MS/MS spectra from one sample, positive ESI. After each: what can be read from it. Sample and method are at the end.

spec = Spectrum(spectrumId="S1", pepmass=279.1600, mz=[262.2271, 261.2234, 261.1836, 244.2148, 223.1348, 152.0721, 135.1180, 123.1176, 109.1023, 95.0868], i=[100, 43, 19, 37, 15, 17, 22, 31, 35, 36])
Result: C16H23O4+; most likely C16H22O4 as [M+H]+. No structure assigned. RT 8.7 min.

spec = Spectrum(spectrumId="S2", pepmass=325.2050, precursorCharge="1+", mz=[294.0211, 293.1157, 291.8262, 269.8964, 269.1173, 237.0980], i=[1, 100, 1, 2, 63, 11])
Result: Ion formula probably C18H29O5+. This scan alone may not settle the call. Much of the strong signal is not assigned to this ion. RT 9.3 min.

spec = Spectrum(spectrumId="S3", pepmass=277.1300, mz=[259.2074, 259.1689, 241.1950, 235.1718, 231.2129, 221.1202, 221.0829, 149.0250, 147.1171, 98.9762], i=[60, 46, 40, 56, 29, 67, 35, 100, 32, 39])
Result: Ion formula probably C12H21O7+. RT 8.6 min.

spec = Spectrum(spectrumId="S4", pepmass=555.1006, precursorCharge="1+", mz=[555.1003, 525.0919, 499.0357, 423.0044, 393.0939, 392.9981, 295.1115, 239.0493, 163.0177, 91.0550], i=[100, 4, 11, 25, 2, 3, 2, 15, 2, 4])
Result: Mass differences fit CH2O to 525.0919. Small ions: 91.0550 C7H7+. RT 9.0 min.

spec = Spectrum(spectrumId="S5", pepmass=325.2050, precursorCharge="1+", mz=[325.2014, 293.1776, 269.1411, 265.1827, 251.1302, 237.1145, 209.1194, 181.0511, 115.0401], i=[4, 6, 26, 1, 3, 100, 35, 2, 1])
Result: C18H29O5+; most likely C18H28O5 as [M+H]+. No structure assigned. RT 9.3 min.
Peaks: 325.2014: C18H29O5+ (precursor) | 293.1776: C17H25O4+ | 269.1411: C14H21O5+ | 237.1145: C13H17O4+ | 209.1194: C12H17O3+

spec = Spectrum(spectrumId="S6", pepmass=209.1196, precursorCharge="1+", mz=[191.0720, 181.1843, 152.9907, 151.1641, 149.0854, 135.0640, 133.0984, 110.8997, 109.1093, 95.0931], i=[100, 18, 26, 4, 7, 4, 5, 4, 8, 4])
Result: Ion formula C12H17O3+; adduct and structure open. This scan alone may not settle the call. Much of the strong signal is not assigned to this ion. RT 9.5 min.

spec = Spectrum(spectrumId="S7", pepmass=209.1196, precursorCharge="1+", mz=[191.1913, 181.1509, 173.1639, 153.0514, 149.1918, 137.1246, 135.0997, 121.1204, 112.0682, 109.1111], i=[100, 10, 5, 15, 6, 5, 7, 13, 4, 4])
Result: Ion formula C12H17O3+; adduct and structure open. This scan alone may not settle the call. Much of the strong signal is not assigned to this ion. RT 9.5 min.

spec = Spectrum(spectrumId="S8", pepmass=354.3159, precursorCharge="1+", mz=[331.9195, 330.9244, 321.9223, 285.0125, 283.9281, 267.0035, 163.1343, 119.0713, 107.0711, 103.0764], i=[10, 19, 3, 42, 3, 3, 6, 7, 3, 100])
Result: Small ions: 119.0713 C5H11O3+, 103.0764 C5H11O2+. RT 8.6 min.

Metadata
Source: Mus musculus
MS platform: LTQ Orbitrap Velos
Study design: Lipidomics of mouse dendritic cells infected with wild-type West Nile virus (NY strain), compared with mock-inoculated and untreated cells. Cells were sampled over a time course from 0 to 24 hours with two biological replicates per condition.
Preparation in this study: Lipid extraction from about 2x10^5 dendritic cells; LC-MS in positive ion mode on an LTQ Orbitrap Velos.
Time: 4 h
Method: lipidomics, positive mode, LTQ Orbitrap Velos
Material: dendritic cells
Treatment: West Nile virus wild type (WNV-NY)
Dataset: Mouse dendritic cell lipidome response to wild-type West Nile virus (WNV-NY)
Tags: omics, proteomics, West Nile virus
